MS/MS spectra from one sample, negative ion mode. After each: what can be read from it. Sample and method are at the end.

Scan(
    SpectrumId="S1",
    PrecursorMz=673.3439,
    data={83.050: (0.044, "C5H7O-"), 209.118: (1.000, "C12H17O3-"), 227.129: (0.144, "C12H19O4-"), 253.093: (0.058, "C9H17O8-")}
)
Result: Tentative composition C33H53O14-. Confidence 0.75. Collision energy 27.5.

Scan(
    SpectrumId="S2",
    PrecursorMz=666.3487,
    data={59.014: (0.107, "C2H3O2-"), 71.014: (0.095, "C3H3O2-"), 89.024: (0.049, "C3H5O3-"), 101.024: (0.046, "C4H5O3-"), 113.025: (0.057, "C5H5O3-"), 235.082: (0.064, "C9H15O7-"), 359.260: (0.065, "C23H35O3-"), 369.242: (0.071, "C24H33O3-"), 387.254: (0.297, "C24H35O4-"), 405.264: (0.211, "C24H37O5-"), 623.343: (1.000, "C33H51O11- loss of HNCO"), 624.345: 0.067}
)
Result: Tentative composition C34H52NO12-. Confidence 0.51. Collision energy 27.5.

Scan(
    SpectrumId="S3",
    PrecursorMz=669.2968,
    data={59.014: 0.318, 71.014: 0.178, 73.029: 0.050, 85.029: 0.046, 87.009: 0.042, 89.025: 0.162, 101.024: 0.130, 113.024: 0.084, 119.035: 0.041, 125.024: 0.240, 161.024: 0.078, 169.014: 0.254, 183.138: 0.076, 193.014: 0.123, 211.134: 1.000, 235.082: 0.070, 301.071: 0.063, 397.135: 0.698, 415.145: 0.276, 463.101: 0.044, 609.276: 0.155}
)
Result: Mass differences fit C2H4O2 to 609.276. Ranked ion formulas (unconfirmed): C29H49O17- 0.85; C42H41N2O6- 0.09. Assuming C29H49O17-: fragment formulas: 609.276 C27H45O15-, 415.145 C15H27O13-, 397.135 C15H25O12-, 301.071 C16H13O6-, 235.082 C9H15O7-, 211.134 C12H19O3-, 193.014 C9H5O5-, 183.138 C11H19O2-, 169.014 C7H5O5-, 161.024 C9H5O3-, 125.024 C6H5O3-, 119.035 C4H7O4-, 113.024 C5H5O3-, 101.024 C4H5O3-, 89.025 C3H5O3-, 87.009 C3H3O3-, 85.029 C4H5O2-, 73.029 C3H5O2-, 71.014 C3H3O2-, 59.014 C2H3O2-. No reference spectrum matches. Collision energy 27.5.

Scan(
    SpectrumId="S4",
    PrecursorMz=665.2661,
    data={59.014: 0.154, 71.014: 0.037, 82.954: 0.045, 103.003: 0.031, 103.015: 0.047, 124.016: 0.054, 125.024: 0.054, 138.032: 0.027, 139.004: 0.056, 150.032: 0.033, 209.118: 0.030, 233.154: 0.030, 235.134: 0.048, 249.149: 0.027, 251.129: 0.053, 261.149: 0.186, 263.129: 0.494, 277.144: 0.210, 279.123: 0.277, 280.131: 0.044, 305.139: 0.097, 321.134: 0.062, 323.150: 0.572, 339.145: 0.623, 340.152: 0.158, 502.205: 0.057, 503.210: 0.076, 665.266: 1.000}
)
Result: Small ions: 125.024 C6H5O3-, 71.014 C3H3O2-, 59.014 C2H3O2-. Formula: undetermined. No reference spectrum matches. Collision energy 27.5.

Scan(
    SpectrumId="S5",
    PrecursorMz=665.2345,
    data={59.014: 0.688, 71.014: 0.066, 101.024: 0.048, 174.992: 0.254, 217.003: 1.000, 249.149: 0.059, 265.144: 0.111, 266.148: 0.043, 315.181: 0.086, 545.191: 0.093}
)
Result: Small ions: 71.014 C3H3O2-, 59.014 C2H3O2-. Formula: undetermined. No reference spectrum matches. Collision energy 27.5.

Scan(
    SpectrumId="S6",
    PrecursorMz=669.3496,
    data={59.014: (0.057, "C2H3O2-"), 83.050: (0.044, "C5H7O-"), 195.139: (0.081, "C12H19O2-"), 205.123: (0.085, "C13H17O2-"), 209.118: (1.000, "C12H17O3-"), 223.134: (0.807, "C13H19O3-"), 227.129: (0.141, "C12H19O4-"), 253.092: (0.082, "C9H17O8-"), 459.224: (0.080, "C22H35O10-")}
)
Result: Tentative composition C34H53O13-. Confidence 0.56. Collision energy 27.5.

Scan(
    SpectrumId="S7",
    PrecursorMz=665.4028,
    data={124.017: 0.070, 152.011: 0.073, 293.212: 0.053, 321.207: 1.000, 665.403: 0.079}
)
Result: Ranked ion formulas (unconfirmed): C35H57N2O10- 0.13. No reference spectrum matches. Collision energy 27.5.

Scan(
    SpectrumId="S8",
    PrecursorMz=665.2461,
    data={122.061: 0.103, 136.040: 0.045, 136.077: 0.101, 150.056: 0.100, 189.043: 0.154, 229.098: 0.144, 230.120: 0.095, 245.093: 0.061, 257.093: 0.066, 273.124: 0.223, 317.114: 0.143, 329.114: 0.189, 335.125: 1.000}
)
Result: Small ions: 136.077 C8H10NO-, 122.061 C7H8NO-. Ranked ion formulas (unconfirmed): C33H37N4O11- 0.12. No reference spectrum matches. Collision energy 27.5.

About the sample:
Source given for the study: Ardisia japonica
Mass spectrometer: Q Exactive
Title: Reference metabolome of Ardisia japonica, several tissues, redundant spectra removed
